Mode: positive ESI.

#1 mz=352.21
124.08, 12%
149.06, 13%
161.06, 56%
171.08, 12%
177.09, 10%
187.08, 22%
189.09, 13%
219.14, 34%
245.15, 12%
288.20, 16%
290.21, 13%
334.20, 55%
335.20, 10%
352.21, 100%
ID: Best ion formula, uncertain: C19H30NO5+. Estimated probability 0.67. Eluted at 142 s.

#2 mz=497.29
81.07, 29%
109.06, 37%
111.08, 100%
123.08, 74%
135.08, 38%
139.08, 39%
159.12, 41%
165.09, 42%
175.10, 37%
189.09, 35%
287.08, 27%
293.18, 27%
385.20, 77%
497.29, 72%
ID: Best ion formula, uncertain: C30H41O6+. Estimated probability 0.58. Eluted at 146 s.
Chance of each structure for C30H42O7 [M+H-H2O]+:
- Cucurbitacin I, CC(C)(O)C=CC(=O)C(C)(O)C1C(O)CC2(C)C3CC=C4C(C=C(O)C(=O)C4(C)C)C3(C)C(=O)CC12C, p=28%
- none of these, p=72%

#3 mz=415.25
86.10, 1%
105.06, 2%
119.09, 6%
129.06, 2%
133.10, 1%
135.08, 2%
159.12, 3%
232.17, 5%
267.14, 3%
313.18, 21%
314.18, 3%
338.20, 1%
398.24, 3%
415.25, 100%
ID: Best ion formula, uncertain: C23H36NaO5+. Estimated probability 0.59. Eluted at 241 s.
Chance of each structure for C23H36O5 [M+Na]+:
- CCC(C)C(=O)OC1CCCC2C=CC(C)C(CCC3CC(O)CC(=O)O3)C21, p=8%
- CCC(C)C(=O)OC1CC(C)CC2C=CCC(CCC3CC(O)CC(=O)O3)C21, p=5%
- none of these, p=87%

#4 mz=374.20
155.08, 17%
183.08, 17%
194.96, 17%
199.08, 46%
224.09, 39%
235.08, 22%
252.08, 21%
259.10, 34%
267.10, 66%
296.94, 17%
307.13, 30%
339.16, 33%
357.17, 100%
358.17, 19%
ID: Best ion formula, uncertain: C21H28NO5+. Estimated probability 0.54. Eluted at 208 s.

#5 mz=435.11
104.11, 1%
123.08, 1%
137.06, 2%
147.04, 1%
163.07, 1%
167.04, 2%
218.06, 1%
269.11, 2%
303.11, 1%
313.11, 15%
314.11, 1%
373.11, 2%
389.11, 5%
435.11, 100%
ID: [M+Na]+ of C19H24O8S, probably Sumalarin C, CC1CCCC(SCC(O)C(=O)O)CC(=O)c2c(O)cc(O)cc2CC(=O)O1. Class: Macrolides and analogues. Estimated probability 0.86. Eluted at 156 s.
Chance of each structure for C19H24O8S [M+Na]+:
- Sumalarin C, CC1CCCC(SCC(O)C(=O)O)CC(=O)c2c(O)cc(O)cc2CC(=O)O1, p=86%
- none of these, p=14%

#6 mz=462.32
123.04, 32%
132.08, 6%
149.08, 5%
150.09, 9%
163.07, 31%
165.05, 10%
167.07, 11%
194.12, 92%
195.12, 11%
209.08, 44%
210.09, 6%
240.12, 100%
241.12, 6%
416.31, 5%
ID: [M+H]+ of C27H43NO5; best candidate, uncertain: CCCCCC1CCC(C)CCCCC(=O)N(C)C(Cc2ccc(OCCO)cc2)C(=O)O1. Estimated probability 0.70. Eluted at 254 s.
Chance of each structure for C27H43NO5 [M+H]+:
- CCCCCC1CCC(C)CCCCC(=O)N(C)C(Cc2ccc(OCCO)cc2)C(=O)O1, p=70%
- none of these, p=30%

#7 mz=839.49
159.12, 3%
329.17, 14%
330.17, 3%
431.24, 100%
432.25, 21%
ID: Likely Mevinic acid, CCC(C)C(=O)OC1CCC=C2C=CC(C)C(CCC(O)CC(O)CC(=O)O)C21 or a close isomer (C23H36O6, [2M+Na]+). Another ion of the same compound would help confirm this. Estimated probability 0.80. Eluted at 213 s.

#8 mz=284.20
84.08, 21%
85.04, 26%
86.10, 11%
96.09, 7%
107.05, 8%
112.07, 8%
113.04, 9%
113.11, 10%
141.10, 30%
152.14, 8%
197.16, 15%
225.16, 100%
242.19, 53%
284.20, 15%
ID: Likely formula C14H25N3O3 ([M+H]+, ion C14H26N3O3+). Estimated probability 0.73. Eluted at 124 s.
Chance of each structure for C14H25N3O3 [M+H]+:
- CC(=O)NCCCCC1NC(=O)C(CC(C)C)NC1=O (in silico), p=15%
- none of these, p=85%

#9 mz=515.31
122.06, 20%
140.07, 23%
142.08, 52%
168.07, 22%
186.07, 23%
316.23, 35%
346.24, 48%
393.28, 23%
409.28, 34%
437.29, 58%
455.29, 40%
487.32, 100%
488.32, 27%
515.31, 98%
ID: Best ion formula, uncertain: C29H43N2O6+. Another ion of the same compound would help confirm this. Estimated probability 0.52. Eluted at 222 s.

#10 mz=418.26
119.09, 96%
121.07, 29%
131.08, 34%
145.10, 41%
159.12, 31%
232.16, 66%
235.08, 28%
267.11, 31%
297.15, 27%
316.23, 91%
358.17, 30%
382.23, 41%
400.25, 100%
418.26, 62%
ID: Best ion formula, uncertain: C24H36NO5+. Estimated probability 0.86. Eluted at 205 s.
Chance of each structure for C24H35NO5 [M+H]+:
- Aspochalasin T, CC1=CC2C=C(C)C(C)C3C(CC(C)C)NC(=O)C23C(=O)CC(O)C(=O)C(O)CC1, p=10%
- CC1=CC2C=C(C)C(C)C3C(CC(C)C)NC(=O)C23C(=O)CC(=O)C(O)C(O)CC1, p=4%
- none of these, p=86%

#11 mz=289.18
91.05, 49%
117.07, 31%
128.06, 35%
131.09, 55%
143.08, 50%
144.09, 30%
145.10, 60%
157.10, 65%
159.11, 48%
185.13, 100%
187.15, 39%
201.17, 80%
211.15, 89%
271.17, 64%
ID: Composition C18H25O3+; not identified further. Estimated probability 0.99. Eluted at 214 s.
Chance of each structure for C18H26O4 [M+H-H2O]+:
- Compactin diol lactone, CC1C=CC2=CCCC(O)C2C1CCC1CC(O)CC(=O)O1, p=10%
- CC1C=C2C=CCC(CCC3CC(O)CC(=O)O3)C2C(O)C1, p=7%
- none of these, p=83%

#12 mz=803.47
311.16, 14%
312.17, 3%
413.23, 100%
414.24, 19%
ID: [2M+Na]+ of C23H34O5; a weak lead is Mevastatin, CCC(C)C(=O)OC1CCC=C2C=CC(C)C(CCC3CC(O)CC(=O)O3)C21 or something close to it. Another ion of the same compound would help confirm this. Estimated probability 0.64. Eluted at 228 s.

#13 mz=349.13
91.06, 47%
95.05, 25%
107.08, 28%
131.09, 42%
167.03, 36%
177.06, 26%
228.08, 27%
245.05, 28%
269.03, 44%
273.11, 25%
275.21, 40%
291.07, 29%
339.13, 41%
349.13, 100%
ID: Composition C16H22NaO7+; not identified further. This scan alone may not settle the call. Estimated probability 0.96. Eluted at 174 s.

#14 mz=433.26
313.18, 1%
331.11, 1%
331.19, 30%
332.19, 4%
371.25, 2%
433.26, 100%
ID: Best ion formula, uncertain: C23H38NaO6+. Estimated probability 0.78. Eluted at 225 s.
Chance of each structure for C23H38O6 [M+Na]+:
- CCC(C)C(=O)OC1CCCC2C=CC(C)C(CCC(O)CC(O)CC(=O)O)C21, p=14%
- CCC(C)C(=O)OC1CC(C)CC2C=CCC(CCC(O)CC(O)CC(=O)O)C21, p=4%
- none of these, p=82%

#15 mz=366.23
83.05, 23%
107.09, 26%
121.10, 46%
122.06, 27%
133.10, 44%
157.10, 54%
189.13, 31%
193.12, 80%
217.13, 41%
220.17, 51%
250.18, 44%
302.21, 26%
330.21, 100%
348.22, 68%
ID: Best ion formula, uncertain: C20H32NO5+. Estimated probability 0.88. Eluted at 202 s.

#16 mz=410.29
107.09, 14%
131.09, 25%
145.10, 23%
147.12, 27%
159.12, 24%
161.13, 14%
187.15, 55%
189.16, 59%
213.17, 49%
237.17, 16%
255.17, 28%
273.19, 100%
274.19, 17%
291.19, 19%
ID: Likely formula C23H36O5 ([M+NH4]+, ion C23H40NO5+). Estimated probability 0.87. Eluted at 241 s.
Chance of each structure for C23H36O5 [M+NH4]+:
- CCC(C)C(=O)OC1CCCC2C=CC(C)C(CCC3CC(O)CC(=O)O3)C21, p=40%
- CCC(C)C(=O)OC1CC(C)CC2C=CCC(CCC3CC(O)CC(=O)O3)C21, p=22%
- CCC(C)C(=O)OC1CCC=CC=CC(C)C(CCC2CC(O)CC(=O)O2)C1, p=3%
- none of these, p=35%

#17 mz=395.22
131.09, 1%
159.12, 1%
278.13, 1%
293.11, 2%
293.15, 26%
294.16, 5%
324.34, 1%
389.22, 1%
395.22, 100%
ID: Likely formula C23H32O4 ([M+Na]+, ion C23H32NaO4+). Another ion of the same compound would help confirm this. Estimated probability 0.76. Eluted at 249 s.

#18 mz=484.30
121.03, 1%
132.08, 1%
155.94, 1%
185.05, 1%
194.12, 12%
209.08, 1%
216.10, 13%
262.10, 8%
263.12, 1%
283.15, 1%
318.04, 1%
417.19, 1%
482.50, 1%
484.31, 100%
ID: [M+Na]+ of C27H43NO5, probably CCCCCC1CCC(C)CCCCC(=O)N(C)C(Cc2ccc(OCCO)cc2)C(=O)O1. Estimated probability 0.83. Eluted at 253 s.
Chance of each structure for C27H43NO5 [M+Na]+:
- CCCCCC1CCC(C)CCCCC(=O)N(C)C(Cc2ccc(OCCO)cc2)C(=O)O1, p=83%
- none of these, p=17%

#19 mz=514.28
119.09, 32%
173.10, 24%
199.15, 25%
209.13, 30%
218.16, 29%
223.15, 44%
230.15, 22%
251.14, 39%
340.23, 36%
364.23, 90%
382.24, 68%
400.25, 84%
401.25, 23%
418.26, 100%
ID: Likely formula C29H39NO7 ([M+H]+, ion C29H40NO7+). This scan alone may not settle the call. Estimated probability 0.81. Eluted at 161 s.

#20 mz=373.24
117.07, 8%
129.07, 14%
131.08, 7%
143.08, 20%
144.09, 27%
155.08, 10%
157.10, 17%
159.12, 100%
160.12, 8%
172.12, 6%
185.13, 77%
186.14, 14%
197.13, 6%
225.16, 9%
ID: Likely formula C23H32O4 ([M+H]+, ion C23H33O4+). Estimated probability 0.80. Eluted at 251 s.
Chance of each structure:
- CCC(C)C(=O)OC1CCC=C2C=CC(C)C(CCC3CC=CC(=O)O3)C21 as [M+H]+, p=17%
- Mevastatin, CCC(C)C(=O)OC1CCC=C2C=CC(C)C(CCC3CC(O)CC(=O)O3)C21 as [M+H-H2O]+, p=11%
- CCC(C)C(=O)OC1CC(C)C=C2C=CC(C)C(CC3CC(O)CC(=O)O3)C21 as [M+H-H2O]+, p=3%
- CCC(C)C(=O)OC1CC(C)C=C2C=CCC(CCC3CC(O)CC(=O)O3)C21 as [M+H-H2O]+, p=3%
- none of these, p=66%

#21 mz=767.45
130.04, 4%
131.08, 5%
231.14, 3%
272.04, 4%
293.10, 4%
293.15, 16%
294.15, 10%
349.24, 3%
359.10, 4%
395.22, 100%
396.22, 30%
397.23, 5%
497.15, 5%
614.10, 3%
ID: Likely formula C23H32O4 ([2M+Na]+, ion C46H64NaO8+). Another ion of the same compound would help confirm this. Estimated probability 0.73. Eluted at 251 s.

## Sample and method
Instrument: Maxis II HD Bruker q-TOF
This injection: run type: standard
Project: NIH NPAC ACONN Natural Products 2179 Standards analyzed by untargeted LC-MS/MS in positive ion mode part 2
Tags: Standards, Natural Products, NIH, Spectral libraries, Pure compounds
